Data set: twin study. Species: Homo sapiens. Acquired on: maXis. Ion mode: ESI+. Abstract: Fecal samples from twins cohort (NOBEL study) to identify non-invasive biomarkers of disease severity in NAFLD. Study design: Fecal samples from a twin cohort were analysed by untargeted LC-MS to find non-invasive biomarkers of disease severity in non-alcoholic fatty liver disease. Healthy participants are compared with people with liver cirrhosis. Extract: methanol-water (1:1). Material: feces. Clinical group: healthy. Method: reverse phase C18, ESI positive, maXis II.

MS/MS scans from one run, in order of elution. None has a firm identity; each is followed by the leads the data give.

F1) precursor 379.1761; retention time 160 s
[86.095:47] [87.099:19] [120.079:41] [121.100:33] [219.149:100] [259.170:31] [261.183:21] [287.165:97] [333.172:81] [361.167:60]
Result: Fragments with one fitting formula: 121.100 C9H13+, 120.079 C8H10N+. Commonly read as 120.079 (phenylalanine immonium), though other structures fit. No confident formula. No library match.

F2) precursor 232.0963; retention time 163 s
[91.053:25](C7H7+ loss of C6H7NO3) [92.057:3] [95.086:3] [120.078:3] [130.058:9] [131.090:4] [158.094:17] [186.090:100](C12H12NO+ loss of CH2O2) [187.092:10] [232.095:15](precursor)
Result: Ion C13H14NO3+, likely [M+H]+ of C13H13NO3; structure open.

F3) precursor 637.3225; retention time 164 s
[211.123:10](C14H15N2+) [269.127:21](C16H17N2O2+) [271.143:14](C16H19N2O2+) [284.148:14](C14H22NO5+) [285.163:11] [343.166:100] [344.172:91](C19H24N2O4+•) [345.175:17] [635.304:17] [637.322:62](precursor)
Result: Ion C34H45N4O8+, likely [2M+H]+ of C17H22N2O4; structure open. This ion alone may not settle the call.

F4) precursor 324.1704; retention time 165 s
[235.085:2](C15H11N2O+ loss of C4H11NO) [236.094:1] [237.102:3](C15H13N2O+ loss of C4H9NO) [251.117:24](C16H15N2O+ loss of C3H7NO) [252.124:14](C16H16N2O+•) [253.129:2] [279.114:6] [280.113:1] [322.173:1] [324.170:100](precursor)
Result: Tentatively COc1ccc(-c2nc3ccc(C)cn3c2CC(=O)N(C)C)cc1 or a related isomer (C19H21N3O2, [M+H]+). Class: Azoles.
Structure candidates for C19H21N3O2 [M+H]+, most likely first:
13% COc1ccc(-c2nc3ccc(C)cn3c2CC(=O)N(C)C)cc1
6% Cc1ccc(-c2[nH]c3cc(=O)c(C)cn3c2CC(=O)N(C)C)cc1
5% Cc1ccc(-c2nc3c(O)cc(C)cn3c2CC(=O)N(C)C)cc1
76% something else

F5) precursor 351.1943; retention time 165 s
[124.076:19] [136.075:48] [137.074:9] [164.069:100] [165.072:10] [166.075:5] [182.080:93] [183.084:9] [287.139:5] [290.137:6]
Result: Fragments with one fitting formula: 136.075 C8H10NO+, 124.076 C7H10NO+. Commonly read as 136.075 (tyrosine immonium), though other structures fit. No confident formula. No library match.

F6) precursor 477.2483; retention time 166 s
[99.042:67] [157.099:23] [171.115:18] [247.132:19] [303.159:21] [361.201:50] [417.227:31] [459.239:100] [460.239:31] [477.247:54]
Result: Best ion formula, uncertain: C26H37O8+. This scan alone may not settle the call.

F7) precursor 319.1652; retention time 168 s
[106.062:19] [124.075:15](C7H10NO+ loss of C10H13NO3) [132.080:16](C9H10N+ loss of C8H13NO4) [134.060:40](C8H8NO+ loss of C9H15NO3) [148.074:100](C9H10NO+ loss of C8H13NO3) [166.086:72](C9H12NO2+ loss of C8H11NO2) [194.082:68] [273.160:33] [291.175:14] [301.152:15](C17H21N2O3+ loss of H2O)
Result: Ion C17H23N2O4+, likely [M+H]+ of C17H22N2O4; structure open.

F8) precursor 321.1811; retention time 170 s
[83.085:18](C6H11+) [108.080:53](C7H10N+) [126.090:31] [136.077:36] [150.088:51] [168.101:100](C9H14NO2+ loss of C8H11NO2) [178.084:45] [196.099:25] [293.187:16] [303.173:34]
Result: Ion C17H25N2O4+, likely [M+H]+ of C17H24N2O4; structure open. This scan alone may not settle the call.

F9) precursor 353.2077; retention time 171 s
[124.072:5] [126.090:5](C7H12NO+) [136.074:54](C8H10NO+) [137.080:4] [164.070:95](C9H10NO2+ loss of C9H19NO3) [165.075:12] [166.078:3] [182.081:100](C9H12NO3+ loss of C9H17NO2) [183.080:12](C13H11O+ loss of C5H18N2O4) [210.116:2]
Result: Best ion formula, uncertain: C18H29N2O5+.

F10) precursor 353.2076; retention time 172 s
[124.077:10] [136.075:83](C8H10NO+) [137.080:9] [164.070:92](C9H10NO2+ loss of C9H19NO3) [165.071:10] [182.080:100](C9H12NO3+ loss of C9H17NO2) [183.081:12] [213.131:6] [229.130:9] [273.185:7]
Result: Best ion formula, uncertain: C18H29N2O5+.

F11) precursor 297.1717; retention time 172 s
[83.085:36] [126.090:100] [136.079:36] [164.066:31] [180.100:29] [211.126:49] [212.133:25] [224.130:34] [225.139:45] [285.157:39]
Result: Best ion formula, uncertain: C17H21N4O+. This scan alone may not settle the call.

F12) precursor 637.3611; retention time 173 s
[299.140:12](C20H17N3+•) [335.200:12](C23H27O2+) [344.171:17](C19H24N2O4+•) [348.206:15](C22H26N3O+) [394.211:11](C23H28N3O3+) [466.234:75](C26H32N3O5+ loss of C9H17NO2) [467.237:30] [468.247:22](C26H34N3O5+ loss of C9H15NO2) [591.318:100](C33H43N4O6+ loss of C2H6O) [592.322:24]
Result: Best ion formula, uncertain: C35H49N4O7+.

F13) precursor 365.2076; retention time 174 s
[136.076:28](C8H10NO+) [148.074:54] [150.054:64](C8H8NO2+) [157.102:30] [164.068:24] [166.086:53](C9H12NO2+ loss of C10H17NO3) [194.079:38](C10H12NO3+ loss of C9H17NO2) [231.155:28] [238.107:100](C12H16NO4+ loss of C7H13NO) [319.162:19]
Result: Best ion formula, uncertain: C19H29N2O5+. This scan alone may not settle the call.

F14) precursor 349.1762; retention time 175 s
[229.133:36](C14H17N2O+ loss of C4H8O4) [241.095:12] [242.108:12] [243.112:19](C14H15N2O2+ loss of C4H10O3) [257.127:100](C15H17N2O2+ loss of C3H8O3) [283.110:14] [285.123:47](C16H17N2O3+ loss of C2H8O2) [301.120:15] [303.134:84](C16H19N2O4+ loss of C2H6O) [304.139:18]
Result: Best ion formula, uncertain: C18H25N2O5+.

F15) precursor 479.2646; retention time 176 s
[99.043:14](C5H7O2+) [247.168:41](C16H23O2+) [265.180:12](C16H25O3+) [407.222:24](C26H31O4+ loss of H8O4) [425.233:47](C26H33O5+ loss of 3 H2O) [433.258:15](C25H37O6+ loss of CH2O2) [443.243:28](C26H35O6+ loss of 2 H2O) [461.253:100](C26H37O7+ loss of H2O) [462.258:20] [479.265:84](precursor)
Result: Ion C26H39O8+, likely [M+H]+ of C26H38O8; structure open.

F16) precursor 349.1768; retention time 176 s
[200.093:12](C12H12N2O+•) [212.103:9] [215.081:12](C12H11N2O2+ loss of C6H14O3) [229.132:15](C14H17N2O+ loss of C4H8O4) [243.112:30](C14H15N2O2+ loss of C4H10O3) [257.127:39](C15H17N2O2+ loss of C3H8O3) [285.123:100](C16H17N2O3+ loss of C2H8O2) [286.129:19] [303.132:63](C16H19N2O4+ loss of C2H6O) [304.139:12](C16H20N2O4+•)
Result: Best ion formula, uncertain: C18H25N2O5+.

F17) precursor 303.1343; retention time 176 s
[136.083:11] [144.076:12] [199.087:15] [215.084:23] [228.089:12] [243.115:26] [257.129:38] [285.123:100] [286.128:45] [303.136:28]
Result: Best ion formula, uncertain: C16H19N2O4+.

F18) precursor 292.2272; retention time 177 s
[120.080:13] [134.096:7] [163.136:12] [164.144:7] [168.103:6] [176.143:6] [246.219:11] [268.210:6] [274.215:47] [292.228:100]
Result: Precursor loses H2O to 274.215. Formula candidates: C18H30NO2+ (score 0.93, explains 34%). Top candidate: [M+H]+ of C18H29NO2. Under C18H30NO2+: peaks explained: 274.215 C18H28NO+, 176.143 C12H18N+, 134.096 C9H12N+, 120.080 C8H10N+. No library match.

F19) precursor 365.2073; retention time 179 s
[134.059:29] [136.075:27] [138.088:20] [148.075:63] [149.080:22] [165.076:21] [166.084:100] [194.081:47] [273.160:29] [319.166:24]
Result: Best ion formula, uncertain: C19H29N2O5+.

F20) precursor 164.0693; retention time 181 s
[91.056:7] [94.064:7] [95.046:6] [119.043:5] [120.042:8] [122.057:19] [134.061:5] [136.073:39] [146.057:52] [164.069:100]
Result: The ion is C9H10NO2+. This scan alone may not settle the call.

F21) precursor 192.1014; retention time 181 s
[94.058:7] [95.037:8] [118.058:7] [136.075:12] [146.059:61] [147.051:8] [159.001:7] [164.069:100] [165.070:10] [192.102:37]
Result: Precursor loses C2H4 to 164.069, C2H6O to 146.059. Formula candidates: C11H14NO2+ (score 0.86, explains 43%). Top candidate: [M+H]+ of C11H13NO2. Under C11H14NO2+: fragments: 164.069 C9H10NO2+, 146.059 C9H8NO+, 136.075 C8H10NO+. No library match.

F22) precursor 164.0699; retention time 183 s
[94.064:3](C6H8N+ loss of C3H2O2) [120.043:2](C7H6NO+ loss of C2H4O) [122.058:8] [135.117:1] [136.049:1] [136.075:13](C8H10NO+ loss of CO) [137.073:3] [146.060:21](C9H8NO+ loss of H2O) [147.062:2] [164.070:100](precursor)
Result: Best ion formula, uncertain: C9H10NO2+.

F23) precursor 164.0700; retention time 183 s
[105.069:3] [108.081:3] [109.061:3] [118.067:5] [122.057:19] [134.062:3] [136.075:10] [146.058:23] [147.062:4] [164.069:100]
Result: The ion is C9H10NO2+. This scan alone may not settle the call.

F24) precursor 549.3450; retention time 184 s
[210.114:6] [211.121:5](C14H15N2+) [225.137:13](C15H17N2+) [299.176:77](C18H23N2O2+) [300.182:41](C18H24N2O2+•) [301.185:8] [423.256:5] [425.267:12](C27H37O4+ loss of C5H8N4) [547.327:38] [549.344:100](precursor)
Result: Ion C32H45N4O4+, likely [M+H]+ of C32H44N4O4; structure open. Class: Tetrapyrroles and derivatives. This scan alone may not settle the call.

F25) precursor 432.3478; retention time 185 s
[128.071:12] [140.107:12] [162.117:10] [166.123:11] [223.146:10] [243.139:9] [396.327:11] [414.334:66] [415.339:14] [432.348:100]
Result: The ion is C27H46NO3+.

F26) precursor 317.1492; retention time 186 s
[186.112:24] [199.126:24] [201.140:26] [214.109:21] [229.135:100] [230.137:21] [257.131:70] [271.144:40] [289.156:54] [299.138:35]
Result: Ion C17H21N2O4+, likely [M+H]+ of C17H20N2O4; structure open.

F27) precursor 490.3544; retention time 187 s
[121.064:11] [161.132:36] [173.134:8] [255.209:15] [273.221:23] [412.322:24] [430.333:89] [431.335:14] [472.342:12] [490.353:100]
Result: Ion C29H48NO5+, likely [M+H]+ of C29H47NO5; structure open.

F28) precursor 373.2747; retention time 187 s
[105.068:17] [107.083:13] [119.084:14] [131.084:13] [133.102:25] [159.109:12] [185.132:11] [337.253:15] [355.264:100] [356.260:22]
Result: The ion is C24H37O3+.

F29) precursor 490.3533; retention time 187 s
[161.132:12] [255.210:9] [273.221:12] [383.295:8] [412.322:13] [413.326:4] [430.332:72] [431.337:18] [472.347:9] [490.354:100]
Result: Precursor loses C2H4O2 to 430.332. Fragments with one fitting formula: 161.132 C12H17+. No confident formula. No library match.

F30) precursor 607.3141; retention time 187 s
[299.138:26](C17H19N2O3+) [301.154:29](C17H21N2O3+) [333.183:20](C23H25O2+) [346.192:52](C24H26O2+•) [348.206:18](C22H26N3O+) [406.212:27] [464.218:37] [465.227:22](C28H33O6+ loss of C5H10N4O) [589.303:100](C33H41N4O6+ loss of H2O) [590.303:25]
Result: Best ion formula, uncertain: C33H43N4O7+. This scan alone may not settle the call.

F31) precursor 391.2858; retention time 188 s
[105.070:16](C8H9+) [131.078:16] [133.101:15](C10H13+) [169.098:14] [213.164:15](C16H21+ loss of C8H18O4) [337.246:15] [355.263:100](C24H35O2+ loss of 2 H2O) [356.257:15] [373.272:36](C24H37O3+ loss of H2O) [389.276:15]
Result: Best ion formula, uncertain: C24H39O4+.

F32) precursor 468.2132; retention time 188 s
[197.070:6](C12H9N2O+) [199.084:9](C9H13NO4+•) [243.105:6] [271.110:12](C20H15O+ loss of C5H15N3O5) [272.117:8](C18H14N3+ loss of C7H16O6) [321.143:7](C16H21N2O5+ loss of C9H9NO) [334.158:7] [335.166:7] [408.192:25] [468.212:100](precursor)
Result: Best ion formula, uncertain: C25H30N3O6+.

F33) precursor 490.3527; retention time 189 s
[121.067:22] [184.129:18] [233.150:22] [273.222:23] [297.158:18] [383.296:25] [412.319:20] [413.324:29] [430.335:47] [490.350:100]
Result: The ion is C29H48NO5+. This scan alone may not settle the call.

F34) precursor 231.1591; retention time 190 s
[83.084:14](C6H11+ loss of C6H12O4) [107.085:11](C8H11+ loss of C4H12O4) [111.084:15] [115.074:10](C6H11O2+ loss of C6H12O2) [149.131:31](C11H17+ loss of CH6O4) [167.143:100](C11H19O+ loss of CH2O2 + H2O) [168.145:14] [173.092:8] [185.152:56](C11H21O2+ loss of CH2O2) [231.160:11](precursor)
Result: Ion C12H23O4+, likely [M+H]+ of C12H22O4; structure open. This scan alone may not settle the call.
